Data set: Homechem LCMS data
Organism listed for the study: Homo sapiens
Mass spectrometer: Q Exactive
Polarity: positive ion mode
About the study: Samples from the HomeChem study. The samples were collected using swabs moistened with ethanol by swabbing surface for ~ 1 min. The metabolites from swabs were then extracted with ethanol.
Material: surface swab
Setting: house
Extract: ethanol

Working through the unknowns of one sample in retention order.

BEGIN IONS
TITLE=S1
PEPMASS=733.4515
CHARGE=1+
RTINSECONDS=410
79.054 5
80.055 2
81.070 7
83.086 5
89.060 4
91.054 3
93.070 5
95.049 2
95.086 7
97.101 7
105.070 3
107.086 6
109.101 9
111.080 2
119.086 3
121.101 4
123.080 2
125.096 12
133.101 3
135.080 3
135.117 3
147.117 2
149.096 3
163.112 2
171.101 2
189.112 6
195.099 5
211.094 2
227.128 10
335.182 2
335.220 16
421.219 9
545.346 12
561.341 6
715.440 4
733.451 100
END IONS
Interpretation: Ion C39H66NaO11+, likely [M+Na]+ of C39H66O11; structure open. This ion alone may not settle the call.
Peak formulas, by exact mass: 733.451: precursor; 715.440: C39H64NaO10+ loss of H2O; 545.346: C30H50NaO7+; 421.219: C21H34NaO7+; 335.220: C18H32NaO4+; 227.128: C12H19O4+; 211.094: C9H16NaO4+; 195.099: C9H16NaO3+; 189.112: C9H17O4+; 171.101: C9H15O3+; 163.112: C11H15O+; 149.096: C10H13O+; 147.117: C11H15+; 135.117: C10H15+; 133.101: C10H13+; 119.086: C9H11+; 111.080: C7H11O+; 109.101: C8H13+; 107.086: C8H11+; 105.070: C8H9+; 97.101: C7H13+; 95.086: C7H11+; 95.049: C6H7O+; 93.070: C7H9+; 91.054: C7H7+; 83.086: C6H11+; 81.070: C6H9+; 79.054: C6H7+

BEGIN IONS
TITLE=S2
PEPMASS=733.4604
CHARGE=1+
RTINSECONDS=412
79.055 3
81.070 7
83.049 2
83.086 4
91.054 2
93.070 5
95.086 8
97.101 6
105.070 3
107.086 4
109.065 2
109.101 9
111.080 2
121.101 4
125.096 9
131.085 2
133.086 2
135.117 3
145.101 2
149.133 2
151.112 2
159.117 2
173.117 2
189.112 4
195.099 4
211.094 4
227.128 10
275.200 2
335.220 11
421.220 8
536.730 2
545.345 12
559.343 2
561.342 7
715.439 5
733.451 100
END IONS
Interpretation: Low-mass fragments fit 173.117 C9H17O3+, 159.117 C12H15+, 149.133 C11H17+, 145.101 C11H13+, 135.117 C10H15+, 133.086 C6H13O3+, 131.085 C10H11+, 109.101 C8H13+, 109.065 C7H9O+, 107.086 C8H11+, 105.070 C8H9+, 97.101 C7H13+, 95.086 C7H11+, 93.070 C7H9+, 91.054 C7H7+, 83.086 C6H11+, 83.049 C5H7O+, 81.070 C6H9+, 79.055 C6H7+. No confident formula. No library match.

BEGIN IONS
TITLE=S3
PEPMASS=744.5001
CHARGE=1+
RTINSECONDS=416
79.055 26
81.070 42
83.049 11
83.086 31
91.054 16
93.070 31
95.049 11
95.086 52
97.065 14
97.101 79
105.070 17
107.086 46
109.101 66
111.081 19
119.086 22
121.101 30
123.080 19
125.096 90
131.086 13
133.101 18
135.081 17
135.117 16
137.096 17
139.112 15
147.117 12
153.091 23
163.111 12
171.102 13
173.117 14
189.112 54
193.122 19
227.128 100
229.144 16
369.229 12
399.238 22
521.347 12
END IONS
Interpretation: Low-mass fragments fit 147.117 C11H15+, 137.096 C9H13O+, 135.117 C10H15+, 133.101 C10H13+, 131.086 C10H11+, 119.086 C9H11+, 111.081 C7H11O+, 109.101 C8H13+, 107.086 C8H11+, 105.070 C8H9+, 97.101 C7H13+, 97.065 C6H9O+, 95.086 C7H11+, 95.049 C6H7O+, 93.070 C7H9+, 91.054 C7H7+, 83.086 C6H11+, 83.049 C5H7O+, 81.070 C6H9+, 79.055 C6H7+. Ranked ion formulas (unconfirmed): C50H66NO4+ 0.12. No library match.
